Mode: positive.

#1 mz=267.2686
    (267.268,332) <C18H35O+ precursor>
    (249.253,344)
    (231.199,147)
    (211.052,109)
    (193.196,125) <C14H25+ (C4H10O lost)>
    (165.051,109)
    (155.045,170)
    (151.147,144) <C11H19+ (C7H16O lost)>
    (141.164,132) <C10H21+ (C8H14O lost)>
    (137.133,109) <C10H17+ (C8H18O lost)>
    (127.148,137) <C9H19+ (C9H16O lost)>
    (123.118,778) <C9H15+ (C9H20O lost)>
    (117.956,142)
    (113.132,132) <C8H17+ (C10H18O lost)>
    (113.095,202) <C7H13O+ (C11H22 lost)>
    (111.117,490) <C8H15+ (C10H20O lost)>
    (109.103,999)
    (99.116,204) <C7H15+ (C11H20O lost)>
    (97.101,739) <C7H13+ (C11H22O lost)>
    (95.086,546) <C7H11+ (C11H24O lost)>
    (85.101,613) <C6H13+ (C12H22O lost)>
    (85.016,198)
    (83.088,330)
    (83.010,158)
    (81.068,507)
    (79.054,174) <C6H7+ (C12H28O lost)>
-> Likely formula C18H34O ([M+H]+, ion C18H35O+). This scan alone may not settle the call. Estimated probability 0.75. Retention time: 485 s.

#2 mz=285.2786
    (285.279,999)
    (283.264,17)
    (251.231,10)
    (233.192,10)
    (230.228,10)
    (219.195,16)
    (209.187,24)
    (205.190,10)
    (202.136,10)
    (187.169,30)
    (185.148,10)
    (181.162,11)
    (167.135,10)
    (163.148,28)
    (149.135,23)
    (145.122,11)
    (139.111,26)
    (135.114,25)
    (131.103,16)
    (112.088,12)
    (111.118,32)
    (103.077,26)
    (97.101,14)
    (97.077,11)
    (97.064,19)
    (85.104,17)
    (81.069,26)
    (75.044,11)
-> The ion is C18H37O2+. Retention time: 486 s.

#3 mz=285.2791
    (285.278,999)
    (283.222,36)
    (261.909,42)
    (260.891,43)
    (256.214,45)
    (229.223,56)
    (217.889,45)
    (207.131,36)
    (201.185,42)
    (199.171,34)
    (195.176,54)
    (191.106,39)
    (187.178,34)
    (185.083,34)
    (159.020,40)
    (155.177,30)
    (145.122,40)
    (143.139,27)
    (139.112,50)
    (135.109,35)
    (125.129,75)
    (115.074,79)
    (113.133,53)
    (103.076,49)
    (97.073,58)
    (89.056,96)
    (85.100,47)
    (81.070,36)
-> Tentative composition C18H37O2+. Retention time: 487 s.

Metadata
Sample origin: Homo sapiens
MS platform: maXis
Run details: dentition stage: Mixed; method: C18 reverse phase, ESI positive, maXis; clinical group: severe dental caries; material: saliva; extract: methanol-water (4:1)
Dataset: Children Saliva
